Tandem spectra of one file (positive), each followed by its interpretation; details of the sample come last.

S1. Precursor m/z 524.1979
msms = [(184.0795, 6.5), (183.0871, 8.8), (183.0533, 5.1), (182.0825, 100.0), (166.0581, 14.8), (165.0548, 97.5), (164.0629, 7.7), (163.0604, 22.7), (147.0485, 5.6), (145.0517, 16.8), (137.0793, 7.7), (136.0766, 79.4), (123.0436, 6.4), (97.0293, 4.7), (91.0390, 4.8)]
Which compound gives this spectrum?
Ion formula probably C21H34NO14+. A better scan would help confirm this. Elutes at 0.4 min.
Assigned peaks: 182.0825 = C9H12NO3+; 165.0548 = C9H9O3+; 163.0604 = C6H11O5+; 123.0436 = C7H7O2+; 97.0293 = C5H5O2+; 91.0390 = C3H7O3+

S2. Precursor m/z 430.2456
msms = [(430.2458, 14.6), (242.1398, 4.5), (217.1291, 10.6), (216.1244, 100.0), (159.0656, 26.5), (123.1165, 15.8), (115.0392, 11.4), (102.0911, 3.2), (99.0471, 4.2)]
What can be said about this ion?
Likely COC(=O)CCC(=O)OCCN1C(C)(C)CC(OC(=O)CCC(=O)OC)CC1(C)C (C21H35NO8, [M+H]+). Likely class: Carboxylic acids and derivatives. Elutes at 3.4 min.
Chance of each structure for C21H35NO8 [M+H]+: COC(=O)CCC(=O)OCCN1C(C)(C)CC(OC(=O)CCC(=O)OC)CC1(C)C: 78%; not listed: 22%
Assigned peaks: 430.2458 = C21H36NO8+ (precursor); 242.1398 = C12H20NO4+; 216.1244 = C10H18NO4+; 159.0656 = C7H11O4+ from *CCOC(=O)CCC(=O)OC; 123.1165 = C9H15+; 115.0392 = C5H7O3+ from *C(=O)CCC(=O)OC

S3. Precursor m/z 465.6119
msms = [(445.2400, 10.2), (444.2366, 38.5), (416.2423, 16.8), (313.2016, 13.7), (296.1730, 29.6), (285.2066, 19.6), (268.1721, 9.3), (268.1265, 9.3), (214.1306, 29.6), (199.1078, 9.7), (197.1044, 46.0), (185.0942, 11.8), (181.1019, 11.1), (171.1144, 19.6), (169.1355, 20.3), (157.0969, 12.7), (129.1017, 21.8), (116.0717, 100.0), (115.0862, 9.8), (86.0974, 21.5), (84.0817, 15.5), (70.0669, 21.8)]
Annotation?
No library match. No confident formula. By mass alone: 169.1355 C9H17N2O+, 116.0717 C5H10NO2+, 115.0862 C5H11N2O+, 86.0974 C5H12N+, 84.0817 C5H10N+. Possible markers: 86.0974 (leucine or isoleucine immonium), 84.0817 (lysine or pipecolate immonium). Elutes at 3.4 min.

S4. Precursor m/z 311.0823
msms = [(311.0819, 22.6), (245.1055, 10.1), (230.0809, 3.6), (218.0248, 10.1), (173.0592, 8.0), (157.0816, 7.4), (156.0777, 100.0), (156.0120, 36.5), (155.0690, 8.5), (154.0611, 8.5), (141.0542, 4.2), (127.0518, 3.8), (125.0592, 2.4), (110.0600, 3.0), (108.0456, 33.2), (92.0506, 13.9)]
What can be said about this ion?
Likely Sulfadimethoxine, COc1cc(NS(=O)(=O)c2ccc(N)cc2)nc(OC)n1 (C12H14N4O4S, [M+H]+). Elutes at 3.9 min.
Chance of each structure for C12H14N4O4S [M+H]+: Sulfadimethoxine, COc1cc(NS(=O)(=O)c2ccc(N)cc2)nc(OC)n1: 79%; sulphamoprine, COc1cc(OC)nc(NS(=O)(=O)c2ccc(N)cc2)n1: 9%; Sulfadoxine, COc1ncnc(NS(=O)(=O)c2ccc(N)cc2)c1OC: 5%; not listed: 7%
Assigned peaks: 311.0819 = C12H15N4O4S+ (precursor); 245.1055 = C12H13N4O2+ (loss of H2O2S); 218.0248 = C6H8N3O4S+ from *S(=O)(=O)Nc1cc(OC)nc(OC)n1; 156.0777 = C6H10N3O2+ from *Nc1cc(OC)nc(OC)n1; 156.0120 = C6H6NO2S+ from *S(=O)(=O)c1ccc(N)cc1; 154.0611 = C6H8N3O2+ from *Nc1cc(OC)nc(OC)n1; 108.0456 = C6H6NO+; 92.0506 = C6H6N+ from *c1ccc(N)cc1

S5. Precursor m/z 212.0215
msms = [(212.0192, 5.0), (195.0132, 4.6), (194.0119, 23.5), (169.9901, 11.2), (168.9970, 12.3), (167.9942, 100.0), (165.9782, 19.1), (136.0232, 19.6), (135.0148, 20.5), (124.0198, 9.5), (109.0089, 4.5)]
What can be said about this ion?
Likely 2-(1,3-benzothiazol-2-ylsulfanyl)ethanol, OCCSc1nc2ccccc2s1 (C9H9NOS2, [M+H]+). Likely class: Benzothiazoles. Elutes at 4.3 min.
Chance of each structure for C9H9NOS2 [M+H]+: 2-(1,3-benzothiazol-2-ylsulfanyl)ethanol, OCCSc1nc2ccccc2s1: 73%; 1-(1,3-benzothiazol-2-ylsulfanyl)ethanol, CC(O)Sc1nc2ccccc2s1: 3%; 2-(2,1-benzothiazol-3-ylsulfanyl)ethanol, OCCSc1snc2ccccc12: 3%; not listed: 21%
Assigned peaks: 212.0192 = C9H10NOS2+ (precursor); 194.0119 = C9H8NS2+ (loss of H2O); 167.9942 = C7H6NS2+ (loss of C2H4O); 165.9782 = C7H4NS2+ (loss of C2H6O); 136.0232 = C7H6NS+ from *c1nc2ccccc2s1; 135.0148 = C7H5NS+•

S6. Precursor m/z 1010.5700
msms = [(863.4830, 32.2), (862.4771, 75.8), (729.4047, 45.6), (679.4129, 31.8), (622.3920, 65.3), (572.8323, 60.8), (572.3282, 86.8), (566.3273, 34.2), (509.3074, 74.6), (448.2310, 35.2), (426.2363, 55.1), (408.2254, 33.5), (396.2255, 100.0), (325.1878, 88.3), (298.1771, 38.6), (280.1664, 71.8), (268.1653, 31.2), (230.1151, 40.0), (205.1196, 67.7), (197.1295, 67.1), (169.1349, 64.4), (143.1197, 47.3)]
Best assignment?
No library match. No confident formula. By mass alone: 143.1197 C7H15N2O+. Elutes at 4.5 min.

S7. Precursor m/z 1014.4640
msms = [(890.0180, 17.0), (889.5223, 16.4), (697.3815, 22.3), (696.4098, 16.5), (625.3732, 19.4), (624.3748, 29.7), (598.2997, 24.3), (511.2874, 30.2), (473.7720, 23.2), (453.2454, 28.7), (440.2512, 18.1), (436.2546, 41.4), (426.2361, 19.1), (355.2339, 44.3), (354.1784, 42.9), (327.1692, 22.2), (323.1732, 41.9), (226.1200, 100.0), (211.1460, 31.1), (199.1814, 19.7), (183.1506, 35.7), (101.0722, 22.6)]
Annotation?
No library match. No confident formula. By mass alone: 101.0722 C4H9N2O+. Elutes at 4.9 min.

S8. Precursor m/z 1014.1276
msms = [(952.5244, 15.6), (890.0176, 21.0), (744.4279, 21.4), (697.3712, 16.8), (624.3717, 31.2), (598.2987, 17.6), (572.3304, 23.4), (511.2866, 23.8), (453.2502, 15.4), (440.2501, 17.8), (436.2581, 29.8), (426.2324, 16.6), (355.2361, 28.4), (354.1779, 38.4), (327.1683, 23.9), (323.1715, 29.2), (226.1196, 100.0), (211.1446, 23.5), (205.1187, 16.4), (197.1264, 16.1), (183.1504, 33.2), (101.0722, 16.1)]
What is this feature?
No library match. No confident formula. By mass alone: 101.0722 C4H9N2O+. Elutes at 4.9 min.

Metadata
Organism: Homo sapiens
Mass spectrometer: maXis
Study design: Human breast milk from mothers of late preterm infants was profiled by untargeted metabolomics.
Preparation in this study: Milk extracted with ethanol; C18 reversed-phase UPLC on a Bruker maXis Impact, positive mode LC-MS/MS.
Extract: ethanol
Clinical group: healthy
Method: C18 RP-UPLC, positive mode, Bruker maXis Impact
Material: breast milk
